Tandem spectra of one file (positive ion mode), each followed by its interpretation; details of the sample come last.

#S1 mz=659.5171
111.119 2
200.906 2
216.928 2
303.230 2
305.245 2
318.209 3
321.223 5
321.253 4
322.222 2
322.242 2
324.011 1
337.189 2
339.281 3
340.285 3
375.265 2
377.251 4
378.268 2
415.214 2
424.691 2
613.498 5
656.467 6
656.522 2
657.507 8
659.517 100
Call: Composition C39H72NaO6+; not identified further. A better scan would help confirm this. Retention 9.2 min.

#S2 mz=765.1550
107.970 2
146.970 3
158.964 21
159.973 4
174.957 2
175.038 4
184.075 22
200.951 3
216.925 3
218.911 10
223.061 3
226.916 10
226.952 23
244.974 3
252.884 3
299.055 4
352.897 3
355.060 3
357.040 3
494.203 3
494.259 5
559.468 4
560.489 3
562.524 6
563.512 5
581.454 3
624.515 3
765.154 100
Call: Likely siloxane background ion. A better scan would help confirm this. Retention 9.6 min.

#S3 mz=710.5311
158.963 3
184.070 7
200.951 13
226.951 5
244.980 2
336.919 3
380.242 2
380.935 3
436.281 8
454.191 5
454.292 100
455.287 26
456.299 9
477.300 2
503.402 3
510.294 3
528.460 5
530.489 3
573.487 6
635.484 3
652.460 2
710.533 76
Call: [M+Na]+ of C42H73NO6; a weak lead is CCCCCCCCCCCCCCCC(=O)OC1CCC2(C)C(CCC3C2CC(O)C2(C)C(C(C)CCC(=O)NCC(=O)O)CCC32)C1 or something close to it. Retention 9.0 min.
Ranked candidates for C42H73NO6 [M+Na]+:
  CCCCCCCCCCCCCCCC(=O)OC1CCC2(C)C(CCC3C2CC(O)C2(C)C(C(C)CCC(=O)NCC(=O)O)CCC32)C1 0.39
  CCCCCCCCCCCCCCCC(=O)OC1CC2C(CCC3CC(O)CCC32C)C2CCC(C(C)CCC(=O)NCC(=O)O)C12C (in silico) 0.04
  CCCCCCCCCCCCCCCC(=O)OC1CC2CC(O)CCC2(C)C2CCC3(C)C(C(C)CCC(=O)NCC(=O)O)CCC3C12 (in silico) 0.04
  not listed 0.53
Peak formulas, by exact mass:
  436.281: C26H39NNaO3+
  454.292: C26H41NNaO4+
  528.460: C31H62NO5+
  710.533: C42H73NNaO6+ precursor

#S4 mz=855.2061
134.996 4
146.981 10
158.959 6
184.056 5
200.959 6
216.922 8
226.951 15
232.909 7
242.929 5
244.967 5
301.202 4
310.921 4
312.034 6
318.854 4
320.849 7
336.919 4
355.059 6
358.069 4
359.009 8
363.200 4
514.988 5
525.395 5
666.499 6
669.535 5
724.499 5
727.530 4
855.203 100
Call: Ion formula probably C42H40NaO18+. A better scan would help confirm this. Retention 9.4 min.

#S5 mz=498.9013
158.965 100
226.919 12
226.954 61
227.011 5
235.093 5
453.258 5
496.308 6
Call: Likely inorganic or metal-containing ion. A better scan would help confirm this. Retention 9.6 min.

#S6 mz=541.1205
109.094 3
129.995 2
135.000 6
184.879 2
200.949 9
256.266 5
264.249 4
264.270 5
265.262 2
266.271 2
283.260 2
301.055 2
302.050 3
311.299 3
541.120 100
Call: Likely siloxane background ion. A better scan would help confirm this. Retention 9.3 min.

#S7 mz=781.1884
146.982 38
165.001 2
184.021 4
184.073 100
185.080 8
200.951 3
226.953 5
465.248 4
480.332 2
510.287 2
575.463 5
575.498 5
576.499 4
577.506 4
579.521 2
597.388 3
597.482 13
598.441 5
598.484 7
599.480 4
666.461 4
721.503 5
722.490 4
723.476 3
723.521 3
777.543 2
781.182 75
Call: Likely siloxane background ion. A better scan would help confirm this. Retention 9.0 min.

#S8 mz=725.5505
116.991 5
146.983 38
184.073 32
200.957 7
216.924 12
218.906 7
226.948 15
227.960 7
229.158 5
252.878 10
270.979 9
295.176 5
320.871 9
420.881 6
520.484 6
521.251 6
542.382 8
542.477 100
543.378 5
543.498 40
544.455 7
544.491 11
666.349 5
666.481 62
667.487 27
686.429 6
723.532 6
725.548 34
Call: Ion formula probably C39H79N2NaO6P+. Retention 9.0 min.

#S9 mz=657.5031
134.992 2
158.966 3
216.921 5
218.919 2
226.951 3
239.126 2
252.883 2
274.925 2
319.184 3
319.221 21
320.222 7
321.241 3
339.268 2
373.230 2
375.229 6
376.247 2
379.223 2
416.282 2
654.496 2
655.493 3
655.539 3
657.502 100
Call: Ion formula probably C39H70NaO6+. A better scan would help confirm this. Retention 9.3 min.

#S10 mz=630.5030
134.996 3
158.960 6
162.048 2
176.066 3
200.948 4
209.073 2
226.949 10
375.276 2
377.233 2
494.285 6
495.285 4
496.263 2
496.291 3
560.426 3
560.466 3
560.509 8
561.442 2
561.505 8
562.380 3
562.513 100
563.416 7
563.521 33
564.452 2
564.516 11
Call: Likely inorganic or metal-containing ion. Retention 9.6 min.

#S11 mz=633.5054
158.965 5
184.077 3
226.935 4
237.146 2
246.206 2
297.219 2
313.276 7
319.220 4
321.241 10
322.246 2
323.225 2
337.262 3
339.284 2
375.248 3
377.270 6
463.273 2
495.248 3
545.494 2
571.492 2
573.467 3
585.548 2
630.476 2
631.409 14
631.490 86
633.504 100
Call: Composition C37H70NaO6+; not identified further. A better scan would help confirm this. Retention 9.2 min.

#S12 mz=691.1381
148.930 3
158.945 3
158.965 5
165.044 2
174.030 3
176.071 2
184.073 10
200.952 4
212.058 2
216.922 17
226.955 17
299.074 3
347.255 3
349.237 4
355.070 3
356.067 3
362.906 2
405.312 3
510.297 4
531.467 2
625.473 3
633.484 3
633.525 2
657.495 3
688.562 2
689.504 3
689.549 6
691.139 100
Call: Likely inorganic or metal-containing ion. A better scan would help confirm this. Retention 9.2 min.

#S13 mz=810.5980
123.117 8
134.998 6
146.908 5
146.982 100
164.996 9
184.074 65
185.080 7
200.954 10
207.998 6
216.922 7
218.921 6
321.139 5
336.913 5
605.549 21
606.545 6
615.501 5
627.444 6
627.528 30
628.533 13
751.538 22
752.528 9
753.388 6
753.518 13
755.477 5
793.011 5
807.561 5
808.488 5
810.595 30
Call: Composition C46H85NO8P+; not identified further. Retention 9.3 min.

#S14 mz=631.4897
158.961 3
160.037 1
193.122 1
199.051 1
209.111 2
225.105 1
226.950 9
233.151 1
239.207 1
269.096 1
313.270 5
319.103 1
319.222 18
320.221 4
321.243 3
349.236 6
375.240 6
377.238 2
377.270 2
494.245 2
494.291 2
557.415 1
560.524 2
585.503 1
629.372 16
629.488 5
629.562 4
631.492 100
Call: Composition C37H68NaO6+; not identified further. A better scan would help confirm this. Retention 9.3 min.

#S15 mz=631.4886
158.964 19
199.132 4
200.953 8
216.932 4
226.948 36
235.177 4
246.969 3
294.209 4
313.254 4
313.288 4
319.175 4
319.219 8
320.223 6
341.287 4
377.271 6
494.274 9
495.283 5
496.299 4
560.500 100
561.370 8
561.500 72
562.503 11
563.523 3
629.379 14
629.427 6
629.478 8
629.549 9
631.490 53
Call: Composition C37H68NaO6+; not identified further. A better scan would help confirm this. Some main peaks are unassigned, so the spectrum may be mixed. Retention 9.4 min.

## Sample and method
Source given for the study: animalia
Instrument: maXis
Preparation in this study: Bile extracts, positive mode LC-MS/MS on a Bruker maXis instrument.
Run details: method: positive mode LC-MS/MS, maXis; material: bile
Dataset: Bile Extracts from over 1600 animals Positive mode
